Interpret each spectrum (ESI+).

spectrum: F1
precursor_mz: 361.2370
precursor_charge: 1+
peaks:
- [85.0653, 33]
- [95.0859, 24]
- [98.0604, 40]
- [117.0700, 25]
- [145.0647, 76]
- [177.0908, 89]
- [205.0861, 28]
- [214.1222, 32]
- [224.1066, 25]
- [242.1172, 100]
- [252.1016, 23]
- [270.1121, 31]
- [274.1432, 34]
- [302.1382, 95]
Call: Low-mass fragments fit 145.0647 C10H9O+, 117.0700 C9H9+, 98.0604 C5H8NO+, 95.0859 C7H11+, 85.0653 C5H9O+. No confident formula. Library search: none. RT 10.0 min.

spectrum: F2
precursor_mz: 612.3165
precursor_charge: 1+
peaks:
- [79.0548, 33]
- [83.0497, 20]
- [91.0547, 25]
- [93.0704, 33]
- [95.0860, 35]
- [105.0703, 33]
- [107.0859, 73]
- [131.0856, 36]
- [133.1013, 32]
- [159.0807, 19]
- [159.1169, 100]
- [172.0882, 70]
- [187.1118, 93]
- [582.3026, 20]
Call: Tentative composition C34H46NO9+. Estimated probability 0.54. RT 10.2 min.
Peak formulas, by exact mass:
- 187.1118 C13H15O+
- 172.0882 C12H12O+•
- 159.1169 C12H15+
- 159.0807 C11H11O+
- 133.1013 C10H13+
- 131.0856 C10H11+
- 107.0859 C8H11+
- 105.0703 C8H9+
- 95.0860 C7H11+
- 93.0704 C7H9+
- 91.0547 C7H7+
- 83.0497 C5H7O+
- 79.0548 C6H7+

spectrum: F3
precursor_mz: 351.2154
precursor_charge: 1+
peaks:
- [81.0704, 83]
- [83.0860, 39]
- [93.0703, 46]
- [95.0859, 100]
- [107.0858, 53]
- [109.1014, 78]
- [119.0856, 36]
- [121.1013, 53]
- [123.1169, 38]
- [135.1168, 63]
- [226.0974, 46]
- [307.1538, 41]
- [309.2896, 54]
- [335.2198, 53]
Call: Tentative composition C18H32NaO5+. Estimated probability 0.72. RT 10.2 min.
Peak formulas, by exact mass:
- 135.1168 C10H15+
- 123.1169 C9H15+
- 121.1013 C9H13+
- 119.0856 C9H11+
- 109.1014 C8H13+
- 107.0858 C8H11+
- 95.0859 C7H11+
- 93.0703 C7H9+
- 83.0860 C6H11+
- 81.0704 C6H9+

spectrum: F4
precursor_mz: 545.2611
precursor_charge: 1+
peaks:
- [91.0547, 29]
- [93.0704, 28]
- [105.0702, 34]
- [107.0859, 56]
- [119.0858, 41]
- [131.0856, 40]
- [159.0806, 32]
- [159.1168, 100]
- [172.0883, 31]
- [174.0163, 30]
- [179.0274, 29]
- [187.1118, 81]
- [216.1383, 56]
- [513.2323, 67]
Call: Low-mass fragments fit 159.1168 C12H15+, 131.0856 C10H11+, 119.0858 C9H11+, 107.0859 C8H11+, 105.0702 C8H9+, 93.0704 C7H9+, 91.0547 C7H7+. Possible markers: 91.0547 (benzyl or tropylium). No confident formula. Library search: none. RT 9.9 min.

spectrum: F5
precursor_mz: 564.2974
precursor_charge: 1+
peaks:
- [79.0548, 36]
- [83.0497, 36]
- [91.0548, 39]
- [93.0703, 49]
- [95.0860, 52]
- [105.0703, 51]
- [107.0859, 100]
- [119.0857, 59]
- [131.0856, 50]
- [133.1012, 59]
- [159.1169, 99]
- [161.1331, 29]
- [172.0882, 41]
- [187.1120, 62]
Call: Low-mass fragments fit 161.1331 C12H17+, 159.1169 C12H15+, 133.1012 C10H13+, 131.0856 C10H11+, 119.0857 C9H11+, 107.0859 C8H11+, 105.0703 C8H9+, 95.0860 C7H11+, 93.0703 C7H9+, 91.0548 C7H7+, 83.0497 C5H7O+, 79.0548 C6H7+. Possible markers: 91.0548 (benzyl or tropylium). No confident formula. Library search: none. RT 10.0 min.

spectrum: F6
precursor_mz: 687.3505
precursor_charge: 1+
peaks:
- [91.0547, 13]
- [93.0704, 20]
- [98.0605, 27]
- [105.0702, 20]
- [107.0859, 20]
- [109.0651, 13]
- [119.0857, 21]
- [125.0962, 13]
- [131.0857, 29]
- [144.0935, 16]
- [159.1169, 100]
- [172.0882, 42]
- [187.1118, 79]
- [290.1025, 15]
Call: Low-mass fragments fit 159.1169 C12H15+, 131.0857 C10H11+, 125.0962 C8H13O+, 119.0857 C9H11+, 109.0651 C7H9O+, 107.0859 C8H11+, 105.0702 C8H9+, 98.0605 C5H8NO+, 93.0704 C7H9+, 91.0547 C7H7+. No confident formula. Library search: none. RT 10.0 min.

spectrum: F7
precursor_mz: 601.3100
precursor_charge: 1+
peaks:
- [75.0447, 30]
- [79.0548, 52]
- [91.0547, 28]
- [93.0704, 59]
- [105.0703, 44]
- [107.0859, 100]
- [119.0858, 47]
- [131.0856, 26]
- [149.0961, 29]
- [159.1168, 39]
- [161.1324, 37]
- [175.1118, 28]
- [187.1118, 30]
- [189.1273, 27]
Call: Tentative composition C32H45N2O9+. This scan alone may not settle the call. Estimated probability 0.70. RT 9.9 min.
Peak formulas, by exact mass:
- 189.1273 C13H17O+
- 187.1118 C13H15O+
- 175.1118 C12H15O+
- 161.1324 C12H17+
- 159.1168 C12H15+
- 149.0961 C10H13O+
- 131.0856 C10H11+
- 119.0858 C9H11+
- 107.0859 C8H11+
- 105.0703 C8H9+
- 93.0704 C7H9+
- 91.0547 C7H7+
- 79.0548 C6H7+
- 75.0447 C3H7O2+
Candidates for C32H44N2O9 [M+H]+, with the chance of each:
- CC(C=CC(O)=C1C(=O)C(C(C)(C)C(N)=O)N(C2CCC(O)C(C)O2)C1=O)=CC(C)C1OC2(C)OC(C=CC23CO3)C1C 9%
- CNC(=O)C(C)C1C(=O)C(C(O)=CC=C(C)CC(C)C2OC3(C)OC(C=CC34CO4)C2C)C(=O)N1C1C=CC(O)C(C)O1 3%
- not listed 88%

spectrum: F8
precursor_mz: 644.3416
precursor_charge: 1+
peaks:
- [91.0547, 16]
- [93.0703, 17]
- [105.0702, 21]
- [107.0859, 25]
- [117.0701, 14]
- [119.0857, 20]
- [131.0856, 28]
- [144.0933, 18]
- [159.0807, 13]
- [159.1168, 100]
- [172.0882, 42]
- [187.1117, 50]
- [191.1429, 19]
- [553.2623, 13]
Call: Low-mass fragments fit 159.1168 C12H15+, 131.0856 C10H11+, 119.0857 C9H11+, 117.0701 C9H9+, 107.0859 C8H11+, 105.0702 C8H9+, 93.0703 C7H9+, 91.0547 C7H7+. Possible markers: 91.0547 (benzyl or tropylium). Ranked ion formulas (unconfirmed): C35H50NO10+ 0.15. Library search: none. RT 10.1 min.

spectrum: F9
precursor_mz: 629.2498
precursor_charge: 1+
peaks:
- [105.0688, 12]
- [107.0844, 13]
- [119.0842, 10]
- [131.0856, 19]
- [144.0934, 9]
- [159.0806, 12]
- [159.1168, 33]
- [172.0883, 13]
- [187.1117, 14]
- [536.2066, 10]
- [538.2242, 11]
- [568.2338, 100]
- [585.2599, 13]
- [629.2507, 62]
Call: Likely formula C30H42N2O9S ([M+Na]+, ion C30H42N2NaO9S+). Estimated probability 0.82. RT 9.9 min.
Peak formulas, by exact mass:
- 629.2507 C30H42N2NaO9S+ (precursor)
- 585.2599 C29H42N2NaO7S+
- 568.2338 C29H39NNaO7S+
- 538.2242 C28H37NNaO6S+
- 536.2066 C25H37NaO9S+•
- 187.1117 C13H15O+
- 172.0883 C12H12O+•
- 159.1168 C12H15+
- 159.0806 C11H11O+
- 131.0856 C10H11+

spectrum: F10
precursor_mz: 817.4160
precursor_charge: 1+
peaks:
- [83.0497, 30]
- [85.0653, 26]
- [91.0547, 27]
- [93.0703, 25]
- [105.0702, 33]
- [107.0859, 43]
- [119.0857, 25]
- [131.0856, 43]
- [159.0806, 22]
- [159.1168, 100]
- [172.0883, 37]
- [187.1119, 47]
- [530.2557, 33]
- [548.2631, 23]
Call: Low-mass fragments fit 159.1168 C12H15+, 131.0856 C10H11+, 119.0857 C9H11+, 107.0859 C8H11+, 105.0702 C8H9+, 93.0703 C7H9+, 91.0547 C7H7+, 85.0653 C5H9O+, 83.0497 C5H7O+. Possible markers: 91.0547 (benzyl or tropylium). No confident formula. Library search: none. RT 10.0 min.

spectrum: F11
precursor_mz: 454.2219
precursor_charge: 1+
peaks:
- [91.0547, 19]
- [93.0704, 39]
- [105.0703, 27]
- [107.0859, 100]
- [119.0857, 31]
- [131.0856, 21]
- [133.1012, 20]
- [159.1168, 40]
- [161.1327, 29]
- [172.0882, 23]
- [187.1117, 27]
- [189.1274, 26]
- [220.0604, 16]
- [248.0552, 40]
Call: Tentative composition C26H32NO6+. This ion alone may not settle the call. Estimated probability 0.81. RT 10.0 min.
Peak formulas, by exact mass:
- 248.0552 C12H10NO5+
- 220.0604 C11H10NO4+
- 189.1274 C13H17O+
- 187.1117 C13H15O+
- 172.0882 C12H12O+•
- 161.1327 C12H17+
- 159.1168 C12H15+
- 133.1012 C10H13+
- 131.0856 C10H11+
- 119.0857 C9H11+
- 107.0859 C8H11+
- 105.0703 C8H9+
- 93.0704 C7H9+
- 91.0547 C7H7+

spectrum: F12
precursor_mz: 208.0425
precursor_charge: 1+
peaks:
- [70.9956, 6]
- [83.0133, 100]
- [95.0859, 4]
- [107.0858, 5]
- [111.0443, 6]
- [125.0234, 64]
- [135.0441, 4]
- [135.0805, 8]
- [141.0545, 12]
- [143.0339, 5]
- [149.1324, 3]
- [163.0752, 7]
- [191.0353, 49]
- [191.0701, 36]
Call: Tentative composition C10H10NO2S+. This scan alone may not settle the call. Some main peaks are unassigned, so the spectrum may be mixed. RT 10.2 min.

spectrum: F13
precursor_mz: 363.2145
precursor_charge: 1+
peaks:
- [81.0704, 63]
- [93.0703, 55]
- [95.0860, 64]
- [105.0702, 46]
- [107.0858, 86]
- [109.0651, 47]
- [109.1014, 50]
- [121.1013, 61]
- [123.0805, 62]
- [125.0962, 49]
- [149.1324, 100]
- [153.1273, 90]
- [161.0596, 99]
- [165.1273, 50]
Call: Low-mass fragments fit 165.1273 C11H17O+, 153.1273 C10H17O+, 149.1324 C11H17+, 125.0962 C8H13O+, 123.0805 C8H11O+, 121.1013 C9H13+, 109.1014 C8H13+, 109.0651 C7H9O+, 107.0858 C8H11+, 105.0702 C8H9+, 95.0860 C7H11+, 93.0703 C7H9+, 81.0704 C6H9+. Ranked ion formulas (unconfirmed): C19H32NaO5+ 0.10. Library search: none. RT 10.2 min.

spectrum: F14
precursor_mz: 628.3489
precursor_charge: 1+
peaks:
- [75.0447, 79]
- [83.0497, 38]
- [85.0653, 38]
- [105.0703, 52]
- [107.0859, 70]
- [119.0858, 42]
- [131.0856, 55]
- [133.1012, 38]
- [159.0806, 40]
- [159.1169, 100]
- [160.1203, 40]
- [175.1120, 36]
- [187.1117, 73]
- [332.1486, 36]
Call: Low-mass fragments fit 159.1169 C12H15+, 133.1012 C10H13+, 131.0856 C10H11+, 119.0858 C9H11+, 107.0859 C8H11+, 105.0703 C8H9+, 85.0653 C5H9O+, 83.0497 C5H7O+, 75.0447 C3H7O2+. Ranked ion formulas (unconfirmed): C35H50NO9+ 0.29. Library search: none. RT 10.0 min.

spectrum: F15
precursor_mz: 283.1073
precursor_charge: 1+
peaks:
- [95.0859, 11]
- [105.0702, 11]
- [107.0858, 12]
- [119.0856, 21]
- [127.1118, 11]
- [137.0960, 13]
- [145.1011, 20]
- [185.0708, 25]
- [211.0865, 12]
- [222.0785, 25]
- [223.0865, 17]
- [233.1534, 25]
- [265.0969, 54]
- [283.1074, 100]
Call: Likely formula C16H14N2O3 ([M+H]+, ion C16H15N2O3+). This scan alone may not settle the call. Estimated probability 0.71. RT 9.9 min.
Peak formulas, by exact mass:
- 283.1074 C16H15N2O3+ (precursor)
- 265.0969 C16H13N2O2+
- 223.0865 C14H11N2O+
- 222.0785 C14H10N2O+•
- 211.0865 C13H11N2O+
- 185.0708 C11H9N2O+
- 119.0856 C9H11+
- 107.0858 C8H11+
- 105.0702 C8H9+
Candidates, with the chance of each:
- 3,4,5-trihydroxy-1-(9H-pyrido[3,4-b]indol-1-yl)pentan-1-one, O=C(CC(O)C(O)CO)c1nccc2c1[nH]c1ccccc12 as [M+H-H2O]+ 4%
- O=C(CO)CCC(=O)c1nccc2c1[nH]c1ccccc12 as [M+H]+ (in silico) 3%
- OC12COC(Cc3nccc4c3[nH]c3ccccc34)C1O2 as [M+H]+ 3%
- not listed 90%

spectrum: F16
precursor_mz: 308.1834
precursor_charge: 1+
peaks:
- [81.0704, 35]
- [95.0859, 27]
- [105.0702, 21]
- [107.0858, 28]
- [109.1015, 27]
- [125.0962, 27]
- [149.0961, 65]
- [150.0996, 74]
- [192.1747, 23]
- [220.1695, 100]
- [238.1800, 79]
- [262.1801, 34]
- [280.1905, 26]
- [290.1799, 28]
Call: Low-mass fragments fit 125.0962 C8H13O+, 109.1015 C8H13+, 107.0858 C8H11+, 105.0702 C8H9+, 95.0859 C7H11+, 81.0704 C6H9+. No confident formula. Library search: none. RT 10.0 min.

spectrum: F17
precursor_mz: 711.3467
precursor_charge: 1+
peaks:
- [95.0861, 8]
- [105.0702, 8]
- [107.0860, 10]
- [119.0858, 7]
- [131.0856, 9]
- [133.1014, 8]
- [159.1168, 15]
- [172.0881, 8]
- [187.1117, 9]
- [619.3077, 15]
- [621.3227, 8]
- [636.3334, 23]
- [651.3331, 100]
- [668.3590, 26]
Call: Low-mass fragments fit 159.1168 C12H15+, 133.1014 C10H13+, 131.0856 C10H11+, 119.0858 C9H11+, 107.0860 C8H11+, 105.0702 C8H9+, 95.0861 C7H11+. No confident formula. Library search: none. RT 9.9 min.

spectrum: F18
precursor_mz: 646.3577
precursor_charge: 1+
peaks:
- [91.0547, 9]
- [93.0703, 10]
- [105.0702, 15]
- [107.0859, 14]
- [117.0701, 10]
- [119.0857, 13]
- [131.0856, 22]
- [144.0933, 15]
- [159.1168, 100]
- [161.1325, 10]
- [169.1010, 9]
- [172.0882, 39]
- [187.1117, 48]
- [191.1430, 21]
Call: Low-mass fragments fit 169.1010 C13H13+, 161.1325 C12H17+, 159.1168 C12H15+, 131.0856 C10H11+, 119.0857 C9H11+, 117.0701 C9H9+, 107.0859 C8H11+, 105.0702 C8H9+, 93.0703 C7H9+, 91.0547 C7H7+. Ranked ion formulas (unconfirmed): C35H52NO10+ 0.45. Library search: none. RT 10.1 min.

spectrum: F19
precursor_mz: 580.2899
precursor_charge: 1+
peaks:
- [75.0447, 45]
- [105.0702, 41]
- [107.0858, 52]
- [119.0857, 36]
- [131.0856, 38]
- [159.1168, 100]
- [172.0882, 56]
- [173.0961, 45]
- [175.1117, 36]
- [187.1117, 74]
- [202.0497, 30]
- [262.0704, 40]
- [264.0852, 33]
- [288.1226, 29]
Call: Low-mass fragments fit 159.1168 C12H15+, 131.0856 C10H11+, 119.0857 C9H11+, 107.0858 C8H11+, 105.0702 C8H9+, 75.0447 C3H7O2+. No confident formula. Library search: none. RT 10.1 min.

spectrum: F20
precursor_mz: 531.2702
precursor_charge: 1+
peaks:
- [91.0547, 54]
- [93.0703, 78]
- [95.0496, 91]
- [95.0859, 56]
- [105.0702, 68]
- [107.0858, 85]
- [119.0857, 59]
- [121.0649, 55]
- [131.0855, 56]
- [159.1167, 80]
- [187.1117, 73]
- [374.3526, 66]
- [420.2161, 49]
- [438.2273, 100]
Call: Ranked ion formulas (unconfirmed): C28H39N2O8+ 0.55. If C28H39N2O8+: assigned ions: 438.2273 C26H32NO5+, 187.1117 C13H15O+, 159.1167 C12H15+, 131.0855 C10H11+, 121.0649 C8H9O+, 119.0857 C9H11+, 107.0858 C8H11+, 105.0702 C8H9+, 95.0859 C7H11+, 95.0496 C6H7O+, 93.0703 C7H9+, 91.0547 C7H7+. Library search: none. RT 10.0 min.

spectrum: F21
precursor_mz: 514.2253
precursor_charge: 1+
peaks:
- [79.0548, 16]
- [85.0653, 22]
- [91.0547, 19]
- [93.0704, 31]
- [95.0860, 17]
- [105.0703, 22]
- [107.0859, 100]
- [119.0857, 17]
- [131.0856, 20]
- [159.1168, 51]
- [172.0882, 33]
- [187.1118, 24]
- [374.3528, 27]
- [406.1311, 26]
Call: Low-mass fragments fit 159.1168 C12H15+, 131.0856 C10H11+, 119.0857 C9H11+, 107.0859 C8H11+, 105.0703 C8H9+, 95.0860 C7H11+, 93.0704 C7H9+, 91.0547 C7H7+, 85.0653 C5H9O+, 79.0548 C6H7+. Possible markers: 91.0547 (benzyl or tropylium). Ranked ion formulas (unconfirmed): C28H36NO6S+ 0.33. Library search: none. RT 10.0 min.

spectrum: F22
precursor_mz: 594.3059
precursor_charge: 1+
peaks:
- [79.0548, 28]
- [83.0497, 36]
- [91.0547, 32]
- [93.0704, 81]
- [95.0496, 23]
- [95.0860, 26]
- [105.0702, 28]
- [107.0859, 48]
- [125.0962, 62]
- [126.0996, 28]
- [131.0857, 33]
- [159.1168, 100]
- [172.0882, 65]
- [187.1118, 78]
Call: Ranked ion formulas (unconfirmed): C34H44NO8+ 0.64. Top candidate: [M+H]+ of C34H43NO8. If C34H44NO8+: peaks explained: 187.1118 C13H15O+, 159.1168 C12H15+, 131.0857 C10H11+, 125.0962 C8H13O+, 107.0859 C8H11+, 105.0702 C8H9+, 95.0860 C7H11+, 95.0496 C6H7O+, 93.0704 C7H9+, 91.0547 C7H7+, 83.0497 C5H7O+, 79.0548 C6H7+. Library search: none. RT 10.2 min.

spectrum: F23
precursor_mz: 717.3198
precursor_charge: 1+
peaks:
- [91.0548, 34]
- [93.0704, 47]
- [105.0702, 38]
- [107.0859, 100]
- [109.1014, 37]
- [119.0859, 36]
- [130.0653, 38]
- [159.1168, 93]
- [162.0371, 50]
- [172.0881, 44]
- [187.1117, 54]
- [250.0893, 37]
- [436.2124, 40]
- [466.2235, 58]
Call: Low-mass fragments fit 159.1168 C12H15+, 130.0653 C9H8N+, 119.0859 C9H11+, 109.1014 C8H13+, 107.0859 C8H11+, 105.0702 C8H9+, 93.0704 C7H9+, 91.0548 C7H7+. Possible markers: 130.0653 (indole methylene), 91.0548 (benzyl or tropylium). No confident formula. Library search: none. RT 10.1 min.

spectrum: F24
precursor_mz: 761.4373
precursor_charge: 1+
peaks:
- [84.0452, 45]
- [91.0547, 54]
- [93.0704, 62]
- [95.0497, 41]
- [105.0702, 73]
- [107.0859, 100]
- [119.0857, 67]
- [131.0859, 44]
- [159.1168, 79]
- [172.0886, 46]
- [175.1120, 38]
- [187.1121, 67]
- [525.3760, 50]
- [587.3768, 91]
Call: Low-mass fragments fit 159.1168 C12H15+, 131.0859 C10H11+, 119.0857 C9H11+, 107.0859 C8H11+, 105.0702 C8H9+, 95.0497 C6H7O+, 93.0704 C7H9+, 91.0547 C7H7+. Possible markers: 91.0547 (benzyl or tropylium). No confident formula. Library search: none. RT 10.2 min.

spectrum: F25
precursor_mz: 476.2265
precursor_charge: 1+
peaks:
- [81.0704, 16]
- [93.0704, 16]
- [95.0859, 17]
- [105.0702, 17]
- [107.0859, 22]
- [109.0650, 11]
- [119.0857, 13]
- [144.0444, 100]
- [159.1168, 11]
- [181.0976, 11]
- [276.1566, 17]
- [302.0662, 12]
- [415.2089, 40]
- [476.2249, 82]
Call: Low-mass fragments fit 159.1168 C12H15+, 119.0857 C9H11+, 109.0650 C7H9O+, 107.0859 C8H11+, 105.0702 C8H9+, 95.0859 C7H11+, 93.0704 C7H9+, 81.0704 C6H9+. No confident formula. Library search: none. RT 9.9 min.

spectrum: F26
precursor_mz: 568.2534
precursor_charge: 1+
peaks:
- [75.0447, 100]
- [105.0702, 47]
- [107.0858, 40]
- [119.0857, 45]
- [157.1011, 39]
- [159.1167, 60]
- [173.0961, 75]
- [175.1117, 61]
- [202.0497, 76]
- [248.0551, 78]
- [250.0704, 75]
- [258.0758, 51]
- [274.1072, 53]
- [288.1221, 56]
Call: Low-mass fragments fit 159.1167 C12H15+, 157.1011 C12H13+, 119.0857 C9H11+, 107.0858 C8H11+, 105.0702 C8H9+, 75.0447 C3H7O2+. No confident formula. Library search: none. RT 10.0 min.

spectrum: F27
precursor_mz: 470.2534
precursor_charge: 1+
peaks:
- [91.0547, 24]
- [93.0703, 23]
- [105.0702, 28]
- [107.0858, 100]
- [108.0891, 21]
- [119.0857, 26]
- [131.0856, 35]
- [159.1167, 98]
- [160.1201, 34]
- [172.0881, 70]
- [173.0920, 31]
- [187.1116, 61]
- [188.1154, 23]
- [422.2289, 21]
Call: Tentative composition C27H36NO6+. Estimated probability 0.59. RT 9.9 min.
Peak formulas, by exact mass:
- 187.1116 C13H15O+
- 172.0881 C12H12O+•
- 159.1167 C12H15+
- 131.0856 C10H11+
- 119.0857 C9H11+
- 107.0858 C8H11+
- 105.0702 C8H9+
- 93.0703 C7H9+
- 91.0547 C7H7+

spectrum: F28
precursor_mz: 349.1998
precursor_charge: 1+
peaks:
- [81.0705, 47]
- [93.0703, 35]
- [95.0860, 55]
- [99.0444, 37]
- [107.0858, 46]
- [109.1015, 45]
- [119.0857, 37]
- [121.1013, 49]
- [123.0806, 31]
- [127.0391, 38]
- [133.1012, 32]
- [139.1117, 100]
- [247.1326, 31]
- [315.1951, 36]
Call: Low-mass fragments fit 139.1117 C9H15O+, 133.1012 C10H13+, 127.0391 C6H7O3+, 123.0806 C8H11O+, 121.1013 C9H13+, 119.0857 C9H11+, 109.1015 C8H13+, 107.0858 C8H11+, 99.0444 C5H7O2+, 95.0860 C7H11+, 93.0703 C7H9+, 81.0705 C6H9+. Ranked ion formulas (unconfirmed): C20H29O5+ 0.44. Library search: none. RT 10.1 min.

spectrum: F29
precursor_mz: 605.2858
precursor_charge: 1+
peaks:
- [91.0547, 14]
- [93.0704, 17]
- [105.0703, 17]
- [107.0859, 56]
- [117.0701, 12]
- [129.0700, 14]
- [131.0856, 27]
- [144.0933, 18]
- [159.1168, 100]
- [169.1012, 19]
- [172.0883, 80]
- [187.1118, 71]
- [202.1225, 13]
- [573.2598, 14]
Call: Neutral losses: CH4O to 573.2598. Low-mass fragments fit 169.1012 C13H13+, 159.1168 C12H15+, 131.0856 C10H11+, 129.0700 C10H9+, 117.0701 C9H9+, 107.0859 C8H11+, 105.0703 C8H9+, 93.0704 C7H9+, 91.0547 C7H7+. Ranked ion formulas (unconfirmed): C34H41N2O8+ 0.25. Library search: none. RT 10.1 min.

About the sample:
Study organism: Streptomyces
Acquired on: Q Exactive
Genotype: wild type
Extract: methanol
Medium: MYM
Title: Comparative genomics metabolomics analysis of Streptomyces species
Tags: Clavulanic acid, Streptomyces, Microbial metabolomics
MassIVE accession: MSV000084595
